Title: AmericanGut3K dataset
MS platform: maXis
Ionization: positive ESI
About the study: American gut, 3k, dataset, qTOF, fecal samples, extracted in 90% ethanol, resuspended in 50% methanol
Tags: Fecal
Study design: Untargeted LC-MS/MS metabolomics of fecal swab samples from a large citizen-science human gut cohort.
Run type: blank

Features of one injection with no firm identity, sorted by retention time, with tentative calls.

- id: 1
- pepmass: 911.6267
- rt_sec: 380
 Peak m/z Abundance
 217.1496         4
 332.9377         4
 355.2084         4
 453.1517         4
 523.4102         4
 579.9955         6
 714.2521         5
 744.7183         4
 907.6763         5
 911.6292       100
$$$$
Ion formula probably C45H92NaO16+. Another ion of the same compound would help confirm this.

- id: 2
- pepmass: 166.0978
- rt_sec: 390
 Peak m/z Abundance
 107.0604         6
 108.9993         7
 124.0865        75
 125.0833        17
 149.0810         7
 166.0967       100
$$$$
Ion formula probably C8H12N3O+. A better scan would help confirm this. Confidence 0.69.
Fragment ions: 166.0967: C8H12N3O+ precursor | 124.0865: C6H10N3+ | 107.0604: C6H7N2+

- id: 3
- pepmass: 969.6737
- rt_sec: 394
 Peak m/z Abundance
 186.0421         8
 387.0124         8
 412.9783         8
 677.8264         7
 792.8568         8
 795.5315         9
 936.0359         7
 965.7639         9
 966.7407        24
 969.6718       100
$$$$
Ion formula probably C48H98NaO17+. Another ion of the same compound would help confirm this.

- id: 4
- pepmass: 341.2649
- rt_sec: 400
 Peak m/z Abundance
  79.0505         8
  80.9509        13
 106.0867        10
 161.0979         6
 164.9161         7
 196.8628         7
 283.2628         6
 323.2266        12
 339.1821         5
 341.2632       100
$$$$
Ion formula probably C18H38NaO4+. Another ion of the same compound would help confirm this.

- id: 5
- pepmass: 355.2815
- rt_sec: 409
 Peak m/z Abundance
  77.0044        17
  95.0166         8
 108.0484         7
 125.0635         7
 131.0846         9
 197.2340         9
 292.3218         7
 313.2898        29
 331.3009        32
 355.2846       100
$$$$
The ion is C21H39O4+. A better scan would help confirm this.

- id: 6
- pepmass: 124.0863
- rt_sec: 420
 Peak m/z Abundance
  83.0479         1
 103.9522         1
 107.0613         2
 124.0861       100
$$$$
The ion is C6H10N3+. A better scan would help confirm this.

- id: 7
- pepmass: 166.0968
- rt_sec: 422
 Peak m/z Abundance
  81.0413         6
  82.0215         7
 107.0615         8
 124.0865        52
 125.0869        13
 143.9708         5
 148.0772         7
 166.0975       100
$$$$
Ion formula probably C8H12N3O+. Confidence 0.52.
Fragment ions: 166.0975: C8H12N3O+ precursor | 124.0865: C6H10N3+

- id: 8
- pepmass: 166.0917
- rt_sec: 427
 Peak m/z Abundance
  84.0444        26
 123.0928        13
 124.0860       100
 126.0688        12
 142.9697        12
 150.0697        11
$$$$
No annotation.

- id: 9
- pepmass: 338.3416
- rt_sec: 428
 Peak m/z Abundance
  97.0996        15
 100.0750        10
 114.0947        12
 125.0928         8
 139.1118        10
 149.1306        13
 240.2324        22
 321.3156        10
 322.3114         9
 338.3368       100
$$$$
Losses from the precursor: NH3 to 321.3156. Low-mass fragments fit 139.1118 C9H15O+.

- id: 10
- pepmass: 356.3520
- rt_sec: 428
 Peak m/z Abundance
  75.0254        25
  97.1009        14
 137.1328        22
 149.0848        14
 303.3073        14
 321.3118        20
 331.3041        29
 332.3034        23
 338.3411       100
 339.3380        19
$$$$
The ion is C22H46NO2+.

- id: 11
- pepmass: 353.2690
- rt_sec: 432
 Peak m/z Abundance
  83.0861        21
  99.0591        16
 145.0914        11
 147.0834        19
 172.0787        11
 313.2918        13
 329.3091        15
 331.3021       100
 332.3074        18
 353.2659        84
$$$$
Low-mass fragments fit 83.0861 C6H11+.

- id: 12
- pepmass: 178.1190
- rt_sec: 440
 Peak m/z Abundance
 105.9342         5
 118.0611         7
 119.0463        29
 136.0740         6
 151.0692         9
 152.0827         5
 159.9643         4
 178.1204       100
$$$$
Ion formula probably C9H17NNaO+. A better scan would help confirm this. Confidence 0.64.
Fragment ions: 178.1204: C9H17NNaO+ precursor | 136.0740: C6H11NNaO+ | 119.0463: C6H8NaO+

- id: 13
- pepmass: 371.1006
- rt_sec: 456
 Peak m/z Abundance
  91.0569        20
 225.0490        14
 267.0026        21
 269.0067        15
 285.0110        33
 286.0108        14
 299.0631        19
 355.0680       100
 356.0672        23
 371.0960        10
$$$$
Likely siloxane background ion. Confidence 0.95.

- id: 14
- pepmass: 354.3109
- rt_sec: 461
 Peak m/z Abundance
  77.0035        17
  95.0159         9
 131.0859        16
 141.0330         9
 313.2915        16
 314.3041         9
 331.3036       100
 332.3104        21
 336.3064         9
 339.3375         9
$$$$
Low-mass fragments fit 131.0859 C10H11+.

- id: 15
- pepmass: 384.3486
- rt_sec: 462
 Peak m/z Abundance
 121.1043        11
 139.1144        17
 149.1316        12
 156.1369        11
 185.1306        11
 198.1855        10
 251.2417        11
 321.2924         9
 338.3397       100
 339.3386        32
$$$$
Ion formula probably C23H46NO3+. Confidence 0.68.
Fragment ions: 338.3397: C22H44NO+ | 198.1855: C12H24NO+ | 149.1316: C11H17+

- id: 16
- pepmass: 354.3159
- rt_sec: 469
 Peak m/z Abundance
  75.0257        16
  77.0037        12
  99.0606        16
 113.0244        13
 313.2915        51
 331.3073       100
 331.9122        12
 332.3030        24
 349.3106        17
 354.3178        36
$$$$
Unassigned.

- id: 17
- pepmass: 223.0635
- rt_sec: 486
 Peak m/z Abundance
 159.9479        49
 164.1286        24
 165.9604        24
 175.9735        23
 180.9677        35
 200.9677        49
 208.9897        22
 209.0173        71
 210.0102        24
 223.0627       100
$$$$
Ion formula probably C9H19S3+. A better scan would help confirm this. Much of the strong signal is not assigned to this ion.

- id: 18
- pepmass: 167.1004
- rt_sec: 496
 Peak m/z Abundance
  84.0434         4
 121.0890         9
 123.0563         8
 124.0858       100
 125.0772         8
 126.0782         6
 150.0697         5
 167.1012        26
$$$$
Ion formula probably C8H12N3O+. The selected precursor is its M+1 isotope peak. Confidence 0.59.

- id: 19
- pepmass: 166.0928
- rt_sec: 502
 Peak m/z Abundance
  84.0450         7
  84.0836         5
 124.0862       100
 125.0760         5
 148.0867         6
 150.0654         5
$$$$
No annotation.

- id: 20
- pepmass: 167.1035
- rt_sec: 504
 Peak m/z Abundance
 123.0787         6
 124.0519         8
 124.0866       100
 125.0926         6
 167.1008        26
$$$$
Ion C6H11N6+, likely [M+H]+ of C6H10N6; structure open.

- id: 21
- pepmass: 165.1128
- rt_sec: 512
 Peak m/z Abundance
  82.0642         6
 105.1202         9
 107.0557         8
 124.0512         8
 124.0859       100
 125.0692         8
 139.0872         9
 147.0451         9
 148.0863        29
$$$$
Losses from the precursor: NH3 to 148.0863. Tentative formulas, best first: C8H13N4+ (score 0.97, explains 50%). Under C8H13N4+: main product ions: 148.0863 C8H10N3+, 124.0859 C6H10N3+, 82.0642 C5H8N+.

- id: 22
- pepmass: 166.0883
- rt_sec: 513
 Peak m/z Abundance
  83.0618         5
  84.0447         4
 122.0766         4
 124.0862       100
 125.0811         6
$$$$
No annotation.

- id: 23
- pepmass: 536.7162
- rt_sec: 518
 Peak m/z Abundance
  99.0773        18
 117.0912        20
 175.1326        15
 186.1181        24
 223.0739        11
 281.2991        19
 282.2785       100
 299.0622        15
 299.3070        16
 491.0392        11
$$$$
Low-mass fragments fit 117.0912 C6H13O2+.

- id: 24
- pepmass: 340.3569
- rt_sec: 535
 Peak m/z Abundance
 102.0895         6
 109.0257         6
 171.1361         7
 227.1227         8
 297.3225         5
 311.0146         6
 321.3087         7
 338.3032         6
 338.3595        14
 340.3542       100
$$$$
Ion formula probably C22H46NO+. A better scan would help confirm this.

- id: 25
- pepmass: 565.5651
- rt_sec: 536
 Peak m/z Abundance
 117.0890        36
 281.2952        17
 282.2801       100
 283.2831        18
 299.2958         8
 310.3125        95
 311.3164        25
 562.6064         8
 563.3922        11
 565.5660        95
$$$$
Ion formula probably C36H73N2O2+. A better scan would help confirm this.

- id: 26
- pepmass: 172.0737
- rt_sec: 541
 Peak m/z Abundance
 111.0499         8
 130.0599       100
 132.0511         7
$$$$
Ion formula probably C9H11NNaO+. A better scan would help confirm this. Much of the strong signal is not assigned to this ion.

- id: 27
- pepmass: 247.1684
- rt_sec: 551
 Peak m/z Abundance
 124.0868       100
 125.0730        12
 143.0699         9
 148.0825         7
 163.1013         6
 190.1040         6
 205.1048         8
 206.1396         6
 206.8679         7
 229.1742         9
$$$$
Ion formula probably C16H23O2+. A better scan would help confirm this.

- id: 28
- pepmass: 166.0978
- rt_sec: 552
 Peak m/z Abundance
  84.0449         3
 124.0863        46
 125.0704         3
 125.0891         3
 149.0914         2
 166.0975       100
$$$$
Ion C8H12N3O+, likely [M+H]+ of C8H11N3O; structure open. A better scan would help confirm this. Confidence 0.72.
Possible structures for C8H11N3O [M+H]+ (probability): CC(=O)Nc1cnc(C)nc1C (in silico) (0.05) | N-(2,5-dimethylpyrimidin-4-yl)acetamide, CC(=O)Nc1nc(C)ncc1C (in silico) (0.05) | N-(4,6-dimethylpyrimidin-2-yl)acetamide, CC(=O)Nc1nc(C)cc(C)n1 (0.04) | 1-(4,6-dimethyl-1,3,5-triazin-2-yl)propan-2-one, CC(=O)Cc1nc(C)nc(C)n1 (0.04) | not listed (0.82)
Fragment ions: 166.0975: C8H12N3O+ precursor | 125.0704: C6H9N2O+ | 124.0863: C6H10N3+ | 84.0449: C4H6NO+

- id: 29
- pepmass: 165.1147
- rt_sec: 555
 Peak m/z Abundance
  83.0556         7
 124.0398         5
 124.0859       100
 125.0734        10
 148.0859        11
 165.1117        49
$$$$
Not annotated.

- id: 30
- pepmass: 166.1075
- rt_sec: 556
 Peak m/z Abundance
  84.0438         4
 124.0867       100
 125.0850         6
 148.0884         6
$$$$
Ion formula probably C7H12N5+. The call may need more than this one scan. Confidence 0.67.
Possible structures for C7H11N5 [M+H]+ (probability): 2-(4,6-dimethylpyrimidin-2-yl)guanidine, Cc1cc(C)nc(N=C(N)N)n1 (0.13) | 2-(2,6-dimethylpyrimidin-4-yl)guanidine, Cc1cc(N=C(N)N)nc(C)n1 (0.05) | not listed (0.82)
Fragment ions: 124.0867: C6H10N3+

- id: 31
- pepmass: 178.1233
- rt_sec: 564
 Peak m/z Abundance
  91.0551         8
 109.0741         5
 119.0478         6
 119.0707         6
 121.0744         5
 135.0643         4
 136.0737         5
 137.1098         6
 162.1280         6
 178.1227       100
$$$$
The ion is C11H16NO+. A better scan would help confirm this.

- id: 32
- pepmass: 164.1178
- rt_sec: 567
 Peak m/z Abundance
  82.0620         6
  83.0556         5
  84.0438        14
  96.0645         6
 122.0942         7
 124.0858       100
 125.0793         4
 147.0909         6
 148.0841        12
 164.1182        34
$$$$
Ion formula probably C9H14N3+. A better scan would help confirm this. Confidence 0.76.
Fragment ions: 164.1182: C9H14N3+ precursor | 147.0909: C9H11N2+ | 124.0858: C6H10N3+

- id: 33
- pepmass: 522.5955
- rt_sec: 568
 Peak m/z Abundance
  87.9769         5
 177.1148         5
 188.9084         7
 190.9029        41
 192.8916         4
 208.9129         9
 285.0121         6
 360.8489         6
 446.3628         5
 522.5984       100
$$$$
Ion formula probably C36H76N+. A better scan would help confirm this.

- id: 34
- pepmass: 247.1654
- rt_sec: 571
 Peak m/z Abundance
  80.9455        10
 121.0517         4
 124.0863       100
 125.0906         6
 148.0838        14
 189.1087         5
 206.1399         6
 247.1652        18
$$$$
The ion is C12H19N6+. A better scan would help confirm this. Confidence 0.96.
Fragment ions: 247.1652: C12H19N6+ precursor | 206.1399: C10H16N5+ | 124.0863: C6H10N3+
